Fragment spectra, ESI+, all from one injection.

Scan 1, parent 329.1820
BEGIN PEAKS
70.065 [100.0] <C4H8N+>
295.129 [31.3]
215.139 [24.9] <C10H19N2O3+>
225.124 [23.8] <C11H17N2O3+>
312.155 [21.2] <C14H22N3O5+>
329.181 [16.7] <precursor>
87.055 [13.3] <C3H7N2O+>
125.071 [12.0] <C6H9N2O+>
311.170 [10.9]
212.103 [10.8] <C9H14N3O3+>
72.081 [10.6] <C4H10N+>
253.118 [8.1] <C12H17N2O4+>
110.024 [6.9] <C5H4NO2+>
252.134 [5.4] <C12H18N3O3+>
195.077 [4.8] <C9H11N2O3+>
104.971 [4.2]
190.858 [4.1]
END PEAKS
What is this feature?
Likely Asn-Pro-Val, CC(C)C(NC(=O)C1CCCN1C(=O)C(N)CC(N)=O)C(=O)O or a close isomer (C14H24N4O5, [M+H]+). Confidence 0.71. Eluted at 2.0 min.
Candidates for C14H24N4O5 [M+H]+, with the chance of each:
Asn-Pro-Val, CC(C)C(NC(=O)C1CCCN1C(=O)C(N)CC(N)=O)C(=O)O: 71%
not listed: 29%

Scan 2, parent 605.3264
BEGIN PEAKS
605.326 [100.0] <precursor>
70.065 [37.2] <C4H8N+>
112.087 [14.2] <C5H10N3+>
74.060 [13.9] <C3H8NO+>
115.087 [12.0] <C5H11N2O+>
60.045 [6.3] <C2H6NO+>
86.096 [6.0] <C5H12N+>
492.243 [6.0]
241.130 [5.7] <C10H17N4O3+>
325.104 [5.7]
68.907 [4.4]
56.050 [4.2] <C3H6N+>
END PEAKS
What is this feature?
Ion formula probably C24H45N8O10+. Confidence 0.55. Eluted at 2.4 min.

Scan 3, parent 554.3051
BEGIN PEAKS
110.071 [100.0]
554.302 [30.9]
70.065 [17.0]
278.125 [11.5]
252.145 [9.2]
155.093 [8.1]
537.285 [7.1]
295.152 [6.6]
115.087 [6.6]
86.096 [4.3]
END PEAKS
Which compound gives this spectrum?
By mass alone: 155.093 C6H11N4O+, 115.087 C5H11N2O+, 110.071 C5H8N3+, 70.065 C4H8N+. Possible markers: 110.071 (histidine immonium), 70.065 (proline immonium). Eluted at 2.2 min.

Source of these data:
Species: Homo sapiens
Instrument: Q Exactive
Clinical group: cystic fibrosis
Treatment: after Trikafta
Title: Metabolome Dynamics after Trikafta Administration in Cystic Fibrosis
Tags: Cystic fibrosis, TRIKAFTA
MassIVE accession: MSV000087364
